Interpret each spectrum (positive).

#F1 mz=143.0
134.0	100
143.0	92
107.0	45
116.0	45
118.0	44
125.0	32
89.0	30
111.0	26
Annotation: Likely inorganic or metal-containing ion. RT = 649 s

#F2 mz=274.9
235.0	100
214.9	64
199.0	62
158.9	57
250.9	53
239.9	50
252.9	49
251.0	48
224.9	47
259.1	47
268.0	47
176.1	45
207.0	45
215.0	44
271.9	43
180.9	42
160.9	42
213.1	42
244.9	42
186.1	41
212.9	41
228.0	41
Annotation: Likely inorganic or metal-containing ion. RT = 736 s

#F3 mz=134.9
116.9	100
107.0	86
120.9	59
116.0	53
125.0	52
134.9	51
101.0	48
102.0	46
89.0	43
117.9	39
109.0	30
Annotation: Likely inorganic or metal-containing ion. RT = 545 s

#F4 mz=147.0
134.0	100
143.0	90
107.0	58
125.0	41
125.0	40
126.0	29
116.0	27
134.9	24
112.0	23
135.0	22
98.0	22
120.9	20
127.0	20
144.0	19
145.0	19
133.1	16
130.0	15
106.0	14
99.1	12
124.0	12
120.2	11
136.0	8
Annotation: Likely inorganic or metal-containing ion. RT = 738 s

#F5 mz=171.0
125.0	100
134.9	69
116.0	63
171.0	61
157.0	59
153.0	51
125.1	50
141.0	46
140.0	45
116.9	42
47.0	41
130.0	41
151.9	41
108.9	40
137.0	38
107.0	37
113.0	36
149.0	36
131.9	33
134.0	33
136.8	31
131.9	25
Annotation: Likely inorganic or metal-containing ion. RT = 537 s

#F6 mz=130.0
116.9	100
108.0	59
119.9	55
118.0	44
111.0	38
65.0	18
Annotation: Likely inorganic or metal-containing ion. RT = 637 s

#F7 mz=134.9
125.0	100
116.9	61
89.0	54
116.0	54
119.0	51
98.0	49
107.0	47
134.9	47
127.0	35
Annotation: Likely inorganic or metal-containing ion. RT = 320 s

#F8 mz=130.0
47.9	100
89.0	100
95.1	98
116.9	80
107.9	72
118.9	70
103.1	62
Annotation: Likely inorganic or metal-containing ion. RT = 609 s

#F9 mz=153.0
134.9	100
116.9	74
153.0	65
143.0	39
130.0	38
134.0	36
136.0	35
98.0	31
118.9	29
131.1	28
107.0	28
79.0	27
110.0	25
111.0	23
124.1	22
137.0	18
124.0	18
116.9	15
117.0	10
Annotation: Likely inorganic or metal-containing ion. RT = 677 s

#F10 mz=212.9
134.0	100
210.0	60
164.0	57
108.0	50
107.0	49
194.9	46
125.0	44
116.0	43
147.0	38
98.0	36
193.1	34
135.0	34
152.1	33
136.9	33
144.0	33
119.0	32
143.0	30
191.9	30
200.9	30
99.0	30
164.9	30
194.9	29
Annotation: Likely inorganic or metal-containing ion. RT = 566 s

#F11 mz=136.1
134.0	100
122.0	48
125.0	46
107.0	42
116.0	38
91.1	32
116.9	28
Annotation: Best ion formula, uncertain: C8H10NO+. RT = 445 s

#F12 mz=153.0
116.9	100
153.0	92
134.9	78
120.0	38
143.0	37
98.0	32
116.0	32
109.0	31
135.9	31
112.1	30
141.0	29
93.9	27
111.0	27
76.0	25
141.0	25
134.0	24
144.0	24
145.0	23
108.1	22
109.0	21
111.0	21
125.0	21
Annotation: Likely inorganic or metal-containing ion. RT = 336 s

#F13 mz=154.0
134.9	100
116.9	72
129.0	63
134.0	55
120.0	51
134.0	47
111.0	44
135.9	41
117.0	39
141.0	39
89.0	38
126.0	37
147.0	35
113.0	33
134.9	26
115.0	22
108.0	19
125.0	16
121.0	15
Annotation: Likely inorganic or metal-containing ion. RT = 607 s

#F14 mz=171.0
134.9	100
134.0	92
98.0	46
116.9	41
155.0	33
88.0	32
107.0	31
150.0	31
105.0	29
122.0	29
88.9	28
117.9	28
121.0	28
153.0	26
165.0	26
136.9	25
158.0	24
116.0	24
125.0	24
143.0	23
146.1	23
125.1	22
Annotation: Likely inorganic or metal-containing ion. RT = 756 s

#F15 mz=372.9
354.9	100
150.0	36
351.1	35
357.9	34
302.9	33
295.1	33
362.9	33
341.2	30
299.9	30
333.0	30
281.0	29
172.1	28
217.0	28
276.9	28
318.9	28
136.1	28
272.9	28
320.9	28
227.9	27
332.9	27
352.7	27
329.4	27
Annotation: Likely inorganic or metal-containing ion. RT = 623 s

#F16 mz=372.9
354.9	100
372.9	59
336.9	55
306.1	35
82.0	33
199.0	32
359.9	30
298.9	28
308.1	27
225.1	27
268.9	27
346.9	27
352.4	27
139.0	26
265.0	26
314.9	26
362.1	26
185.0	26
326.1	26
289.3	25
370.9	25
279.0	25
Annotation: Likely inorganic or metal-containing ion. RT = 731 s

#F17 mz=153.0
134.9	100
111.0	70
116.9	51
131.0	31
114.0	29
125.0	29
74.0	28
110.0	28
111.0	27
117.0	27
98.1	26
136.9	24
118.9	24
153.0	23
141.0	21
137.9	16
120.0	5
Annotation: Likely inorganic or metal-containing ion. RT = 646 s

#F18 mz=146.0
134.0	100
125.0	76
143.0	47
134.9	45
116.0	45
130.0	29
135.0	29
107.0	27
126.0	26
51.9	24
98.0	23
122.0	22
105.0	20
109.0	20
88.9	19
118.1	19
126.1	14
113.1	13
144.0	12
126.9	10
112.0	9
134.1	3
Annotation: Likely inorganic or metal-containing ion. RT = 682 s

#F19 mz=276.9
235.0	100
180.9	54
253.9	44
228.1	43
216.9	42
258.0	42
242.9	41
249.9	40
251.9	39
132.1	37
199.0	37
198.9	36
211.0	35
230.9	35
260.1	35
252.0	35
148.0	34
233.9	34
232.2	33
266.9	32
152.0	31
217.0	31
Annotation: Likely inorganic or metal-containing ion. RT = 651 s

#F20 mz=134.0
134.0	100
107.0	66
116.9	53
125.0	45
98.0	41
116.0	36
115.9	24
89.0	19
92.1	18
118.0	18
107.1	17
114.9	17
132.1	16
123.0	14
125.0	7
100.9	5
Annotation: Likely inorganic or metal-containing ion. RT = 650 s

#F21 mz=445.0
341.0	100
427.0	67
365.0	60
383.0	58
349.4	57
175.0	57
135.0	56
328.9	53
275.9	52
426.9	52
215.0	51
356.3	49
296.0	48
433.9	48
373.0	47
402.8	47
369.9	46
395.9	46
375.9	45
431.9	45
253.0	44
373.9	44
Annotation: Likely inorganic or metal-containing ion. RT = 317 s

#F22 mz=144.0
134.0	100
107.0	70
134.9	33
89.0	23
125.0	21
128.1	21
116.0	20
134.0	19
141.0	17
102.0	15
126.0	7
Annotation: Likely inorganic or metal-containing ion. RT = 788 s

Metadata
Organism: Mus musculus
MS platform: maXis
Sample metadata: material: feces
Project: Autism MIA mouse model 20140808
Keywords: proteomics
